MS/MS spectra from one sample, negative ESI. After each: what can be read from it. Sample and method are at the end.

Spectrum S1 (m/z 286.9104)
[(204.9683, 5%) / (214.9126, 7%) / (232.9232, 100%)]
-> Likely metal adduct ion. (p = 0.62). tR 0.3 min. CE 30.

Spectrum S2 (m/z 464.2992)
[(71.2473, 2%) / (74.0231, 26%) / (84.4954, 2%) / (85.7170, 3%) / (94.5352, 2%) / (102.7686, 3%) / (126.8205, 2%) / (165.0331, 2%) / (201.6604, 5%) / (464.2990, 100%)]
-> Composition C26H42NO6-; not identified further. A better scan would help confirm this. tR 0.4 min. CE 30.

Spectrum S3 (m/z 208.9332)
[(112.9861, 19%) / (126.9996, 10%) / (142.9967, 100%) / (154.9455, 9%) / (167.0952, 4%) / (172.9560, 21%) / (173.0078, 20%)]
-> Tentative composition C7H4Cl3O-. A better scan would help confirm this. Much of the strong signal is not assigned to this ion. tR 0.5 min. CE 30.

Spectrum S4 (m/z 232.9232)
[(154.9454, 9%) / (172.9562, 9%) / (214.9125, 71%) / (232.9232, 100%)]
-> Likely inorganic or metal-containing ion. (p = 0.80). tR 0.6 min. CE 30.

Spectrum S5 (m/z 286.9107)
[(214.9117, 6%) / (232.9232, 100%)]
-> Likely metal adduct ion. (p = 0.62). tR 0.7 min. CE 30.

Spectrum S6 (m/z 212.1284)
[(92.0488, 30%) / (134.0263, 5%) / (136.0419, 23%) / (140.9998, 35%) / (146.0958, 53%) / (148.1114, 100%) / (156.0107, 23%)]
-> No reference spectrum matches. No formula scored well. Precursor loses CH2O2 + H2O to 148.1114. The spectrum may be mixed. tR 1.1 min. CE 30.

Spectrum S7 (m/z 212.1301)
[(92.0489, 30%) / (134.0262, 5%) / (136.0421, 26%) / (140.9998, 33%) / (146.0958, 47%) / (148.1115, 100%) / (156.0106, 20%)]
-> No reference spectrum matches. No formula scored well. The spectrum may be mixed. tR 1.5 min. CE 30.

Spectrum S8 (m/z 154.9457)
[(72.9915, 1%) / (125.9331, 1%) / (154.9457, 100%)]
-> Likely inorganic or metal-containing ion. A better scan would help confirm this. (p = 0.78). tR 1.7 min. CE 30.

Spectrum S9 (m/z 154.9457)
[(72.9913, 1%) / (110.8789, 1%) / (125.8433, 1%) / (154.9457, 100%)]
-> Likely inorganic or metal-containing ion. A better scan would help confirm this. (p = 0.78). tR 1.7 min. CE 30.

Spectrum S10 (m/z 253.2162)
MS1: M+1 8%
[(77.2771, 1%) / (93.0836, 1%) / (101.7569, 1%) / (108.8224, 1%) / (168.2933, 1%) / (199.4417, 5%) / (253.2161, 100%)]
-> Composition C16H29O2-; not identified further. A better scan would help confirm this. tR 1.8 min. CE 30.

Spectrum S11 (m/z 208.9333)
[(100.6083, 23%) / (107.5007, 26%) / (154.9453, 55%) / (172.9559, 100%) = C7H3Cl2O- (loss of HCl) / (184.2551, 24%) / (201.6601, 40%)]
-> Likely formula C7H5Cl3O ([M-H]-, ion C7H4Cl3O-). A better scan would help confirm this. (p = 0.80). tR 1.8 min. CE 30.

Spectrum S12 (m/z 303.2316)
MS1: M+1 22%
[(205.1950, 2%) = C15H25- (loss of C5H6O2) / (259.2424, 10%) = C19H31- (loss of CO2) / (303.2317, 100%) = C20H31O2- precursor]
-> Likely formula C20H32O2 ([M-H]-, ion C20H31O2-). Class: Fatty Acyls. (p = 0.98). tR 1.8 min. CE 30.

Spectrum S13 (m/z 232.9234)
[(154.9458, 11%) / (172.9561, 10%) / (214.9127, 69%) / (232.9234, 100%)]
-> Likely inorganic or metal-containing ion. (p = 0.80). tR 2.1 min. CE 30.

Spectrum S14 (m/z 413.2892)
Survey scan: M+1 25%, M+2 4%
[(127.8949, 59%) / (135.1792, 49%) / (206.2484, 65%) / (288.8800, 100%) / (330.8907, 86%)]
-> Tentative composition C23H41O6-. Much of the strong signal is not assigned to this ion. tR 2.1 min. CE 30.

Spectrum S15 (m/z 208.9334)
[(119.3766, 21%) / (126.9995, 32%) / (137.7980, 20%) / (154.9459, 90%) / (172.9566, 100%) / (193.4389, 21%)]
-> Composition C7H4Cl3O-; not identified further. A better scan would help confirm this. tR 2.5 min. CE 30.

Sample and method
Source: Homo sapiens
Instrument: Thermo Q Exactive Plus Orbitrap
Preparation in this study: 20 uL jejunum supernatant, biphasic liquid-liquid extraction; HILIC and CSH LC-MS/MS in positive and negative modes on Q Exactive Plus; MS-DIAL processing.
Time: time point 6
Method: CSH, negative mode
Material: jejunum lumen supernatant
Sample metadata: factor: Time point 6
Project: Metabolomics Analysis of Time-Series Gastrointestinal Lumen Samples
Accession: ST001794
